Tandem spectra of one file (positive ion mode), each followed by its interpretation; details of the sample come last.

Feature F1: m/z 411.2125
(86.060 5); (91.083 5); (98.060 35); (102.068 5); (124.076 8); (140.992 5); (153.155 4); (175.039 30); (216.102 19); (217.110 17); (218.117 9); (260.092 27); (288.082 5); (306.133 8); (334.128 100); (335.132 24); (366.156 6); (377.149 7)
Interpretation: Small ions: 86.060 C4H8NO+. RT = 2.4 min

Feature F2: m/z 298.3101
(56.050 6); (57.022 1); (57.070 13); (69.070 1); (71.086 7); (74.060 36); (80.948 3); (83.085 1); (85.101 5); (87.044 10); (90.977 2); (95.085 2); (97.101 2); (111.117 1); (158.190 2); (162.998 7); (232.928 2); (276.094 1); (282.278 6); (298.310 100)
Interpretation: C19H40NO+; most likely C19H39NO as [M+H]+. No structure assigned. Confidence 0.75. RT = 4.3 min.
Peaks: 298.310 = precursor; 282.278 = C18H36NO+ (CH4 lost); 158.190 = C10H24N+; 97.101 = C7H13+; 95.085 = C7H11+; 85.101 = C6H13+; 74.060 = C3H8NO+; 71.086 = C5H11+; 69.070 = C5H9+; 57.070 = C4H9+; 56.050 = C3H6N+

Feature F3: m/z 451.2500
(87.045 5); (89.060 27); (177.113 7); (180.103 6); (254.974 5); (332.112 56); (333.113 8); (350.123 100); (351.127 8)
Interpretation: Small ions: 89.060 C4H9O2+, 87.045 C4H7O2+. Possible markers: 89.060 (polyethylene glycol unit). RT = 2.4 min

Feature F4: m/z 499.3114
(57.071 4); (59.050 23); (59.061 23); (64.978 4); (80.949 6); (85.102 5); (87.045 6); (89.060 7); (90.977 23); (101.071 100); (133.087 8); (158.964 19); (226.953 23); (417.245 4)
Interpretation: Small ions: 133.087 C6H13O3+, 101.071 C4H9N2O+, 89.060 C4H9O2+, 87.045 C4H7O2+, 59.061 C2H7N2+, 59.050 C3H7O+. RT = 4.3 min

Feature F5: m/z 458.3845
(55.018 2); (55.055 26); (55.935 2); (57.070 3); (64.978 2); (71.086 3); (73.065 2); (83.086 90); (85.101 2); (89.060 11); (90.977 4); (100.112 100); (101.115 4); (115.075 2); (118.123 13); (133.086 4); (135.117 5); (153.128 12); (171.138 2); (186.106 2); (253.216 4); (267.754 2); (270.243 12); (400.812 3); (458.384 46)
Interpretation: Ion formula probably C26H52NO5+. Confidence 0.81. RT = 4.3 min.
Peaks: 458.384 = precursor; 270.243 = C16H32NO2+; 153.128 = C10H17O+; 135.117 = C10H15+; 118.123 = C6H16NO+; 100.112 = C6H14N+; 83.086 = C6H11+; 55.055 = C4H7+

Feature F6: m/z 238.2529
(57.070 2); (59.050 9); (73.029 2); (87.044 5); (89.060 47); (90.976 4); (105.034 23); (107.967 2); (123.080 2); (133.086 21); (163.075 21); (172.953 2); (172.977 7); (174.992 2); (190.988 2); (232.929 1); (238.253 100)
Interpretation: No confident match or formula. RT = 3.7 min

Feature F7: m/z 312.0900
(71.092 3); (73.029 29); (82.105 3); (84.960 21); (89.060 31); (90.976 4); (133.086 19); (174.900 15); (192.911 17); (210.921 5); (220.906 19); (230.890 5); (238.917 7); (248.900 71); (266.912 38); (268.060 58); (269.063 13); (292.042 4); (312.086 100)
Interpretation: Small ions: 89.060 C4H9O2+, 73.029 C3H5O2+. Possible markers: 89.060 (polyethylene glycol unit). RT = 1.7 min

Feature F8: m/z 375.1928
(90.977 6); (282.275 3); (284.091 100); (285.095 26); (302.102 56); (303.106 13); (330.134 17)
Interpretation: Ion formula probably C20H27N2O5+. Much of the strong signal is not assigned to this ion. RT = 2.8 min

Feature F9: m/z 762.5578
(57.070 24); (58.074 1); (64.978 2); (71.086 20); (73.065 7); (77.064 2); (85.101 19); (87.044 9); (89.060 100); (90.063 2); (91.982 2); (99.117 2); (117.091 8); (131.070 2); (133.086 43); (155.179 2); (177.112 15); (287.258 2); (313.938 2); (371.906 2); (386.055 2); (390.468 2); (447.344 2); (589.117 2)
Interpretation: C37H80NO14+; most likely C37H76O14 as [M+NH4]+. No structure assigned. Likely class: Organooxygen compounds. Confidence 0.87. RT = 4.3 min.
Chance of each structure for C37H76O14 [M+NH4]+: 0.46 CCCCCCCCCCCOCCOCCOCCOCCOCCOCCOCCOCCOCCOCCOCCOCCOCCO; 0.54 not listed
Peaks: 177.112 = C8H17O4+; 133.086 = C6H13O3+; 117.091 = C6H13O2+; 89.060 = C4H9O2+; 87.044 = C4H7O2+; 85.101 = C6H13+; 73.065 = C4H9O+; 71.086 = C5H11+; 57.070 = C4H9+

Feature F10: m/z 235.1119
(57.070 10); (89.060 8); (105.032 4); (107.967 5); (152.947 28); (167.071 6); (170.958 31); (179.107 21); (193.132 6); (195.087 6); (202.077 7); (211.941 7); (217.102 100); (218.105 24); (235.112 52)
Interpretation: Ion formula C17H15O+; adduct and structure open. This scan alone may not settle the call. RT = 4.0 min

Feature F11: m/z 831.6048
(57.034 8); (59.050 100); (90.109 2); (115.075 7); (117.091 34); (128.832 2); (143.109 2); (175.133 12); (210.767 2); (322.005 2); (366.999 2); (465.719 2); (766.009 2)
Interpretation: Likely CC(O)COC(C)COC(C)COC(C)COC(C)COC(C)COC(C)COC(C)COC(C)COC(C)COC(C)COC(C)COC(C)COC(C)CO (C42H86O15, [M+H]+). Likely class: Organooxygen compounds. Confidence 0.79. RT = 4.2 min.
Chance of each structure for C42H86O15 [M+H]+: 0.79 CC(O)COC(C)COC(C)COC(C)COC(C)COC(C)COC(C)COC(C)COC(C)COC(C)COC(C)COC(C)COC(C)COC(C)CO; 0.21 not listed
Peaks: 175.133 = C9H19O3+; 117.091 = C6H13O2+; 115.075 = C6H11O2+; 59.050 = C3H7O+; 57.034 = C3H5O+

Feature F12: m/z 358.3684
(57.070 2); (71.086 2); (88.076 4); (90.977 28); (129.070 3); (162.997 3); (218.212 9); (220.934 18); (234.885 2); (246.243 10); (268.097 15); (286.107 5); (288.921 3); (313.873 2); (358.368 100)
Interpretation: Ion formula probably C22H48NO2+. RT = 4.0 min

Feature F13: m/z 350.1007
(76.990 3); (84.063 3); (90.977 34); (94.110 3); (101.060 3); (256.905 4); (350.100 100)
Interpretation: Ion formula C18H17NNaO5+; adduct and structure open. Another ion of the same compound would help confirm this. RT = 3.1 min

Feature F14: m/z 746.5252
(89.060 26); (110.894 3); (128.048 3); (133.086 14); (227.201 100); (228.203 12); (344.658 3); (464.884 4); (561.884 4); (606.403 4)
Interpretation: Tentatively CCCCCCCCCCCC(=O)OCCOCCOCCOCCOCCOCCOCCOCCOCCOCCOCCOCCO or a related isomer (C36H72O14, [M+NH4]+). Likely class: Fatty Acyls. Confidence 0.70. RT = 4.4 min.
Chance of each structure for C36H72O14 [M+NH4]+: 0.70 CCCCCCCCCCCC(=O)OCCOCCOCCOCCOCCOCCOCCOCCOCCOCCOCCOCCO; 0.30 not listed
Peaks: 227.201 = C14H27O2+; 133.086 = C6H13O3+; 89.060 = C4H9O2+

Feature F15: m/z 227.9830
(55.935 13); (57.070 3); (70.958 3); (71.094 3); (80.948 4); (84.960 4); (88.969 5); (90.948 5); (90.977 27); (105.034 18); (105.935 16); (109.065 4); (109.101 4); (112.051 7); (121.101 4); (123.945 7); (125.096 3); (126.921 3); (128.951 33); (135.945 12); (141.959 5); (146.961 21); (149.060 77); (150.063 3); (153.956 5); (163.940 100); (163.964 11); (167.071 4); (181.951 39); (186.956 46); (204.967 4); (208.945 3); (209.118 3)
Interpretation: Reads as inorganic or metal-containing ion. Confidence 0.80. RT = 1.2 min

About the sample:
Source: Homo sapiens
Mass spectrometer: Q Exactive
Run type: standard
Method: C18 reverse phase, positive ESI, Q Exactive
Extract: ethanol-water (9:1)
Tags: SEED, untargeted metabolomics, fecal
MassIVE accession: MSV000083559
